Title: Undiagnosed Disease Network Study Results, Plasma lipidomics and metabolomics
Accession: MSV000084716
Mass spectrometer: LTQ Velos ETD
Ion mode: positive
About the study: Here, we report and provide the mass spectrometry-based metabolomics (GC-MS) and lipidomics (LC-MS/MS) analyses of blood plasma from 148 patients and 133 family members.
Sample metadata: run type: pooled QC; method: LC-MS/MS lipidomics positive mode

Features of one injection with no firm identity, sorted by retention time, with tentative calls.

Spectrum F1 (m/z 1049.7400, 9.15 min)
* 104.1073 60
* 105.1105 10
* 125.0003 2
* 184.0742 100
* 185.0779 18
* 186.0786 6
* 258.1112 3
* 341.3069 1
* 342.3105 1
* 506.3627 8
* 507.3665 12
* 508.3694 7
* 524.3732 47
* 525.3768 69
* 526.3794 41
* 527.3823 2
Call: Tentative composition C52H109N2O14P2+. What was isolated is the M+2 isotope of that ion.

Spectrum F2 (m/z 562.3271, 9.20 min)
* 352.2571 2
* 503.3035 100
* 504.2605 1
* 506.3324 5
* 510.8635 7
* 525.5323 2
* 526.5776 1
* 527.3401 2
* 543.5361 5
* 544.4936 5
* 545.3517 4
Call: The ion is C26H54KNO7P+. A better scan would help confirm this. Some main peaks are unassigned, so the spectrum may be mixed.

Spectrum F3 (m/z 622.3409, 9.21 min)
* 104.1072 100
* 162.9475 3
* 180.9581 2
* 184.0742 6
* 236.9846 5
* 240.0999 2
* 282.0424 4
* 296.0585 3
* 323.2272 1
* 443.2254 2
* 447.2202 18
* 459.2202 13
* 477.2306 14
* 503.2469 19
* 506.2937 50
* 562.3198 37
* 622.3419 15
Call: Losses from the precursor: C2H4O2 to 562.3198. By mass alone: 104.1072 C5H14NO+. Commonly read as 104.1072 (choline), though other structures fit.
